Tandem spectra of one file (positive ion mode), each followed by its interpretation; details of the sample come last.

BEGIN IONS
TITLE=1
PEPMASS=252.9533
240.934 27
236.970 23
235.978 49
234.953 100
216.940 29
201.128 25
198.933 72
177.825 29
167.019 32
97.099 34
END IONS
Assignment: Likely inorganic or metal-containing ion. A better scan would help confirm this. tR 4.1 min.

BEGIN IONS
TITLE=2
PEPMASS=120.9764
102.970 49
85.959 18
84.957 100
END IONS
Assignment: Likely inorganic or metal-containing ion. A better scan would help confirm this. tR 4.2 min.

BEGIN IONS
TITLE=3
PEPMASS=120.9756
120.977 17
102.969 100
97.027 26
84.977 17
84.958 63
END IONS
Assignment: Likely inorganic or metal-containing ion. A better scan would help confirm this. tR 4.9 min.

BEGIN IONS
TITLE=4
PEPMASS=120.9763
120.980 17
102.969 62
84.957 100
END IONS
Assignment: Likely inorganic or metal-containing ion. A better scan would help confirm this. tR 5.1 min.

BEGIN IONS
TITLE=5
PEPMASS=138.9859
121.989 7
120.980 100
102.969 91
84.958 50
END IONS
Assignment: Likely inorganic or metal-containing ion. A better scan would help confirm this. tR 4.9 min.

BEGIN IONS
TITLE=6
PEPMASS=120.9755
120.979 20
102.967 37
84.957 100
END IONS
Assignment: Likely inorganic or metal-containing ion. A better scan would help confirm this. tR 5.1 min.

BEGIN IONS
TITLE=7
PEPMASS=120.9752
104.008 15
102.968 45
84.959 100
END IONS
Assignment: Likely inorganic or metal-containing ion. A better scan would help confirm this. tR 4.4 min.

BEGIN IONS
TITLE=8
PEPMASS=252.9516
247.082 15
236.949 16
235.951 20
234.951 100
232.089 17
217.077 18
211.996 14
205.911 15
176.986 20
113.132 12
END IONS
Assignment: Likely inorganic or metal-containing ion. A better scan would help confirm this. tR 4.1 min.

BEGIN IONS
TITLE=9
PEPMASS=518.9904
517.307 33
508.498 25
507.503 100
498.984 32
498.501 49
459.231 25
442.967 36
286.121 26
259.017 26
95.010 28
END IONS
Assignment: Neutral losses: HF to 498.984. tR 4.5 min.

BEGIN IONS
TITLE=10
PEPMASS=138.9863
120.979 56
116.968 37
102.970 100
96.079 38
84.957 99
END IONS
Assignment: Likely inorganic or metal-containing ion. A better scan would help confirm this. tR 4.3 min.

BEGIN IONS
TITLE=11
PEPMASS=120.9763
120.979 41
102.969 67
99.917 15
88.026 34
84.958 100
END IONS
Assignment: Likely inorganic or metal-containing ion. A better scan would help confirm this. tR 4.4 min.

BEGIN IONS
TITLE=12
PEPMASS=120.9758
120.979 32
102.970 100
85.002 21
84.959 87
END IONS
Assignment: Likely inorganic or metal-containing ion. A better scan would help confirm this. tR 4.3 min.

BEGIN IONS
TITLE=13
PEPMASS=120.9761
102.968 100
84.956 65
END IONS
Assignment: Likely inorganic or metal-containing ion. A better scan would help confirm this. tR 4.2 min.

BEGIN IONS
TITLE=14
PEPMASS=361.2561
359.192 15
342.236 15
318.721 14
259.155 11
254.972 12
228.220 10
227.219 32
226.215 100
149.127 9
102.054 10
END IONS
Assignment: Small ions: 149.127 C6H17N2O2+, 102.054 C4H8NO2+. tR 4.9 min.

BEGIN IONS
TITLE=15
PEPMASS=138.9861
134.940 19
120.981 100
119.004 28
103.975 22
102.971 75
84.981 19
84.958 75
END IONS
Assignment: Likely inorganic or metal-containing ion. A better scan would help confirm this. tR 4.8 min.

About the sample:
Sample origin: Homo sapiens
Acquired on: maXis
Study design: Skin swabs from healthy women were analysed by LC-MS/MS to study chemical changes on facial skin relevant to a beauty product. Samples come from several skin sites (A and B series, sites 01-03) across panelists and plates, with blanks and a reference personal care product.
Sample: extract: ethanol-water 1:1; material: facial skin swab; clinical group: healthy; method: C18 reverse phase, ESI positive, maXis
Data set: Shiseido skin samples
Keywords: skin, beauty products
